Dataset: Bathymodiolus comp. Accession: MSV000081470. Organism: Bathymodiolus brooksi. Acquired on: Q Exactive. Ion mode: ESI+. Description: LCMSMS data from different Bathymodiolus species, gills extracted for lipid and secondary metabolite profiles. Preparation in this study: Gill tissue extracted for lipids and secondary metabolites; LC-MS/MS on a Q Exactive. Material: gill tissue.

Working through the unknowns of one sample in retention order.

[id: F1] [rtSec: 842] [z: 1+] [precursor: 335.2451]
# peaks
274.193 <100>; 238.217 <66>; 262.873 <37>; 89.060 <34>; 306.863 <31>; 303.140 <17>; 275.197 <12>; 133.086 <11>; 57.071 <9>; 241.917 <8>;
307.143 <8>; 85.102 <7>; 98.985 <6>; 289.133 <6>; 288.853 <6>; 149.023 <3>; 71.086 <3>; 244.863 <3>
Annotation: Low-mass fragments fit 133.086 C6H13O3+, 89.060 C4H9O2+, 85.102 C6H13+. No confident formula. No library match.

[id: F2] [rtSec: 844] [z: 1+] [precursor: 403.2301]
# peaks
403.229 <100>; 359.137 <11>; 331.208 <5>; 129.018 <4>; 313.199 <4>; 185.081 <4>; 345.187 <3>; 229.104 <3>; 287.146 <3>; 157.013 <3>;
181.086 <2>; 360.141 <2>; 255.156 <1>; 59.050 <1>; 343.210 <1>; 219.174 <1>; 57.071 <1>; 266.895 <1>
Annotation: Low-mass fragments fit 129.018 C5H5O4+, 59.050 C3H7O+. No confident formula. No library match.

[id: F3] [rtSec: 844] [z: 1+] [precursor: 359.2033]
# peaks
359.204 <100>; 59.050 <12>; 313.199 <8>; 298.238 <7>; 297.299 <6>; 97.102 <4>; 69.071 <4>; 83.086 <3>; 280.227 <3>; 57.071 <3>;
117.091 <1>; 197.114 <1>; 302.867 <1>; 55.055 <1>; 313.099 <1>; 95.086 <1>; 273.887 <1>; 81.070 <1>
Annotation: Mass differences fit CH2O2 to 313.199. Low-mass fragments fit 117.091 C6H13O2+, 97.102 C7H13+, 95.086 C7H11+, 83.086 C6H11+, 81.070 C6H9+. No confident formula. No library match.

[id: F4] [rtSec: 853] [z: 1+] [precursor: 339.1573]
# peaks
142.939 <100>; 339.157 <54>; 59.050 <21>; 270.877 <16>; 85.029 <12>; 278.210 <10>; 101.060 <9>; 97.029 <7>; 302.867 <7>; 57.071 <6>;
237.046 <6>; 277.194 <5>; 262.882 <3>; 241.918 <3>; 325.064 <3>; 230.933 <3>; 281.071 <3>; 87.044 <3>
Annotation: Low-mass fragments fit 101.060 C5H9O2+, 97.029 C5H5O2+, 85.029 C4H5O2+. No confident formula. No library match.

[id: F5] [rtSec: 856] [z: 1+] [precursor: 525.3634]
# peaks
101.060 <100> [C5H9O2+]; 59.050 <18> [C3H7O+]; 445.283 <6>
Annotation: Ion formula probably C26H53O10+.
Chance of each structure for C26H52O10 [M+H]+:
  CC(=O)OC(C)COC(C)COC(C)COC(C)COC(C)COC(C)COC(C)COC(C)CO (in silico) (6%)
  CC(=O)OCCCOCCCOCCCOCCCOCCCOCCCOCCCOCCCO (3%)
  CC(=O)OCC(C)OCC(C)OCC(C)OCC(C)OCC(C)OCC(C)OCC(C)OCC(C)O (in silico) (3%)
  not listed (88%)

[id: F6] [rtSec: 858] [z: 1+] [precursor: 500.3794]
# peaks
59.050 <100> [C3H7O+]; 117.091 <30> [C6H13O2+]; 57.034 <10> [C3H5O+]; 115.075 <6> [C6H11O2+]; 175.133 <6> [C9H19O3+]; 101.060 <3>
Annotation: Likely PPG (8), CC(O)COC(C)COC(C)COC(C)COC(C)COC(C)COC(C)COC(C)CO (C24H50O9, [M+NH4]+). Likely class: Organooxygen compounds.
Chance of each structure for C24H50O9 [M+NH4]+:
  PPG (8), CC(O)COC(C)COC(C)COC(C)COC(C)COC(C)COC(C)COC(C)CO (72%)
  CC(O)COC(C)COC(C)COC(C)COCC(C)OCC(C)OCC(C)OCC(C)O (6%)
  not listed (22%)

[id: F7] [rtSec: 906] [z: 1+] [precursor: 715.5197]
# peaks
59.050 <100> [C3H7O+]; 101.060 <38> [C5H9O2+]; 117.091 <22> [C6H13O2+]; 57.034 <9> [C3H5O+]; 115.076 <8> [C6H11O2+]; 219.189 <2>; 99.081 <2>; 89.060 <2>
Annotation: Likely PPG (12), CC(O)COC(C)COC(C)COC(C)COC(C)COC(C)COC(C)COC(C)COC(C)COC(C)COC(C)COC(C)CO (C36H74O13, [M+H]+). Likely class: Organooxygen compounds.
Chance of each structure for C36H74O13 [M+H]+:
  PPG (12), CC(O)COC(C)COC(C)COC(C)COC(C)COC(C)COC(C)COC(C)COC(C)COC(C)COC(C)COC(C)CO (90%)
  not listed (10%)

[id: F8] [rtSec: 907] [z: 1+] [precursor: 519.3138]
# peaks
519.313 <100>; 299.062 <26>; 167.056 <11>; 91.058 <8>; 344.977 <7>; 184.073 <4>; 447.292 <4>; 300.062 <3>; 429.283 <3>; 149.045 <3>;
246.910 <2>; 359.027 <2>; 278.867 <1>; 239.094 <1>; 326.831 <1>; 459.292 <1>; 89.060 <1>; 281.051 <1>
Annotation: Reads as siloxane background ion.

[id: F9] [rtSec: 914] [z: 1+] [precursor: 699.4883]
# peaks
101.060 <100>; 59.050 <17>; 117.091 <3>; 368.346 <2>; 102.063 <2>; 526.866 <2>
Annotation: Ranked ion formulas (unconfirmed): C35H71O13+ 0.64. Top candidate: [M+H]+ of C35H70O13. If C35H71O13+: main product ions: 101.060 C5H9O2+, 59.050 C3H7O+. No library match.

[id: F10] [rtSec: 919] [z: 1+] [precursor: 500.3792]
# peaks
59.050 <100> [C3H7O+]; 117.091 <36> [C6H13O2+]; 57.034 <8> [C3H5O+]; 175.133 <7> [C9H19O3+]; 115.076 <6> [C6H11O2+]; 338.802 <6>; 276.950 <4>
Annotation: Likely PPG (8), CC(O)COC(C)COC(C)COC(C)COC(C)COC(C)COC(C)COC(C)CO (C24H50O9, [M+NH4]+). Likely class: Organooxygen compounds.
Chance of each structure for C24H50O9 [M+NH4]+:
  PPG (8), CC(O)COC(C)COC(C)COC(C)COC(C)COC(C)COC(C)COC(C)CO (72%)
  CC(O)COC(C)COC(C)COC(C)COCC(C)OCC(C)OCC(C)OCC(C)O (6%)
  not listed (22%)

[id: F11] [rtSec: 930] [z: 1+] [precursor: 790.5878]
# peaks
59.050 <100> [C3H7O+]; 117.091 <32> [C6H13O2+]; 57.034 <8> [C3H5O+]; 175.133 <3>; 99.080 <3>; 115.075 <2>; 101.060 <2>; 87.044 <2>; 447.757 <2>
Annotation: Likely CC(O)COC(C)COC(C)COC(C)COC(C)COC(C)COC(C)COC(C)COC(C)COC(C)COC(C)COC(C)COC(C)CO (C39H80O14, [M+NH4]+). Likely class: Organooxygen compounds.
Chance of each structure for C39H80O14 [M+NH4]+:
  CC(O)COC(C)COC(C)COC(C)COC(C)COC(C)COC(C)COC(C)COC(C)COC(C)COC(C)COC(C)COC(C)CO (76%)
  not listed (24%)

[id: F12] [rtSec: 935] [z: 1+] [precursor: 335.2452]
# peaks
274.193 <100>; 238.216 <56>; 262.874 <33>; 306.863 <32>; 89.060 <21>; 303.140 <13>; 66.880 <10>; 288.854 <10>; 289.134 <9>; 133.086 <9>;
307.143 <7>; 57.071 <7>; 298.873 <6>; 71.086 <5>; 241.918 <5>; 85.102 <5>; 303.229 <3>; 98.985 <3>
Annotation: Low-mass fragments fit 133.086 C6H13O3+, 89.060 C4H9O2+, 71.086 C5H11+, 57.071 C4H9+. No confident formula. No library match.

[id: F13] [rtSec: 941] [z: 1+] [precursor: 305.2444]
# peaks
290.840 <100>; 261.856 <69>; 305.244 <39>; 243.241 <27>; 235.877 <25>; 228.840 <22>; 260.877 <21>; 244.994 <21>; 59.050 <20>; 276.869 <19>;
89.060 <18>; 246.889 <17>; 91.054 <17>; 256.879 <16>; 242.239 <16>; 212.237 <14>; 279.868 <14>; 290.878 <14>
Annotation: Low-mass fragments fit 91.054 C7H7+, 89.060 C4H9O2+. No confident formula. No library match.

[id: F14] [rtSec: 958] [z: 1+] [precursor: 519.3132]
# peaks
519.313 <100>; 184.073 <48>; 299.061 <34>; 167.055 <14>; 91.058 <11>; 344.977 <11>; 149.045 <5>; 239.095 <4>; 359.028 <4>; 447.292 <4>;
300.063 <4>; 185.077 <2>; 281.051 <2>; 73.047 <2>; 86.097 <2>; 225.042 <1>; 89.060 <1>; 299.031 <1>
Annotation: Reads as siloxane background ion.

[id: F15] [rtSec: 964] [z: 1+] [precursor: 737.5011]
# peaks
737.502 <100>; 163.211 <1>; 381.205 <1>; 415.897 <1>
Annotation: Ion formula C36H74NaO13+; adduct and structure open. Another ion of the same compound would help confirm this.

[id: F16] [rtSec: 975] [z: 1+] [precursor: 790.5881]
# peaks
59.050 <100> [C3H7O+]; 117.091 <25> [C6H13O2+]; 57.034 <5> [C3H5O+]; 693.475 <5>; 115.076 <4>; 175.134 <2>; 195.961 <2>; 292.867 <2>; 572.474 <2>; 454.453 <2>;
431.517 <2>; 429.828 <2>
Annotation: Likely CC(O)COC(C)COC(C)COC(C)COC(C)COC(C)COC(C)COC(C)COC(C)COC(C)COC(C)COC(C)COC(C)CO (C39H80O14, [M+NH4]+). Likely class: Organooxygen compounds.
Chance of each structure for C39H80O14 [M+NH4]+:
  CC(O)COC(C)COC(C)COC(C)COC(C)COC(C)COC(C)COC(C)COC(C)COC(C)COC(C)COC(C)COC(C)CO (76%)
  not listed (24%)

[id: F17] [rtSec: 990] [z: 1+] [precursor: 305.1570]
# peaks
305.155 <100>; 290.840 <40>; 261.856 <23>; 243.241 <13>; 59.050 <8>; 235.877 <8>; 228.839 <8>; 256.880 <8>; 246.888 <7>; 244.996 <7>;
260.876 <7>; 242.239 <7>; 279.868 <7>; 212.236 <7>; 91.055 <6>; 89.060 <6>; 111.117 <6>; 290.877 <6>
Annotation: Low-mass fragments fit 111.117 C8H15+, 91.055 C7H7+, 89.060 C4H9O2+. No confident formula. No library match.

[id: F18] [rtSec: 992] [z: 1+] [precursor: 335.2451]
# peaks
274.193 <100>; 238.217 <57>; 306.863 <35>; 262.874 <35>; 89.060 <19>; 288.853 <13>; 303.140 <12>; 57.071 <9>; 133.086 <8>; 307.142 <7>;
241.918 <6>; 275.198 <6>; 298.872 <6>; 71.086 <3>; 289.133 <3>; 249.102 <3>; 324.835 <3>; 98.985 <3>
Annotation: Low-mass fragments fit 133.086 C6H13O3+, 89.060 C4H9O2+. No confident formula. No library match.

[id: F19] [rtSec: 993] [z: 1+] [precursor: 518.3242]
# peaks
184.073 <100> [C5H15NO4P+]; 299.061 <11>; 86.097 <4> [C5H12N+]; 167.056 <3>; 344.976 <3>; 185.076 <3>; 91.058 <2>
Annotation: Probably LPC 18:3, C26H48NO7P, as [M+H]+.

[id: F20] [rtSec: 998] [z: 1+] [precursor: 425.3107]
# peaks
59.050 <100> [C3H7O+]; 117.091 <22> [C6H13O2+]; 101.060 <14> [C5H9O2+]; 57.034 <8> [C3H5O+]; 284.258 <4>; 365.194 <4>; 266.247 <3>; 115.076 <3>; 85.029 <3>; 331.193 <3>;
175.133 <3>; 99.081 <2>
Annotation: Likely PPG (7), CC(O)COC(C)COC(C)COC(C)COC(C)COC(C)COC(C)CO (C21H44O8, [M+H]+). Likely class: Organooxygen compounds.
Chance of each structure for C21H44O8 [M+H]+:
  PPG (7), CC(O)COC(C)COC(C)COC(C)COC(C)COC(C)COC(C)CO (72%)
  not listed (28%)

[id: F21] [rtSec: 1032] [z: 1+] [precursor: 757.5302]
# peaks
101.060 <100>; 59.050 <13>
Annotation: Ranked ion formulas (unconfirmed): C38H77O14+ 0.90. Top candidate: [M+H]+ of C38H76O14. If C38H77O14+: assigned ions: 101.060 C5H9O2+, 59.050 C3H7O+. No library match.

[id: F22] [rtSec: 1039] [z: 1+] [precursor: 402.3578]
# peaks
283.263 <100> [C18H35O2+]; 341.184 <20>; 323.173 <19>; 359.136 <11>; 402.353 <10>; 284.266 <10>; 340.190 <9>; 322.181 <8>; 279.147 <7>; 313.199 <6>;
331.208 <6>; 358.142 <5>; 321.158 <5>; 345.189 <5>; 83.086 <4>; 97.101 <4>; 185.081 <4>; 69.070 <4>
Annotation: Ion formula probably C23H48NO4+.

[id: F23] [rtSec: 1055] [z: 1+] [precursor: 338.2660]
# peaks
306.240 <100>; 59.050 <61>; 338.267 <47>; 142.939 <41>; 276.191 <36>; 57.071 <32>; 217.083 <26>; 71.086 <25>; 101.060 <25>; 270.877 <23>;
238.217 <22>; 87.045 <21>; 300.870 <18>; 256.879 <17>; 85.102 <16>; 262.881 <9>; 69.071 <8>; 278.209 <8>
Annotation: Mass differences fit CH4O to 306.240. Low-mass fragments fit 101.060 C5H9O2+, 87.045 C4H7O2+, 85.102 C6H13+, 71.086 C5H11+. No confident formula. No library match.

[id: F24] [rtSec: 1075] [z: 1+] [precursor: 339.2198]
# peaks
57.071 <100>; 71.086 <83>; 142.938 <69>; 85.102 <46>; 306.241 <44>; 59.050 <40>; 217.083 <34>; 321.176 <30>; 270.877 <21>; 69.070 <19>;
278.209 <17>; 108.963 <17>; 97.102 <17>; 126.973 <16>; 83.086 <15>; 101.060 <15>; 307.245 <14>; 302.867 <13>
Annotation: Low-mass fragments fit 101.060 C5H9O2+, 97.102 C7H13+, 85.102 C6H13+, 83.086 C6H11+, 71.086 C5H11+, 69.070 C5H9+. No confident formula. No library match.

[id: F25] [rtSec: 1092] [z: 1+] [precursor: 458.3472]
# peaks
89.060 <100>; 133.086 <63>; 71.086 <41> [C5H11+]; 121.065 <39> [C8H9O+]; 165.091 <36> [C10H13O2+]; 359.167 <35>; 315.181 <24> [C16H27O6+]; 85.102 <22> [C6H13+]; 291.233 <19>; 57.071 <17> [C4H9+];
247.206 <16> [C17H27O+]; 59.050 <15> [C3H7O+]; 209.117 <14> [C12H17O3+]; 129.052 <8>; 415.231 <8>; 364.782 <6>; 90.977 <6>; 177.113 <6>
Annotation: Tentatively CCCCCCCCCc1ccc(OCCOCCOCCOCCOCCO)cc1 or a related isomer (C25H44O6, [M+NH4]+). Likely class: Benzene and substituted derivatives.
Chance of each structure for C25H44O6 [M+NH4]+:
  CCCCCCCCCc1ccc(OCCOCCOCCOCCOCCO)cc1 (17%)
  CCCCCCC(C)(C)c1ccc(OCCOCCOCCOCCOCCO)cc1 (13%)
  not listed (70%)
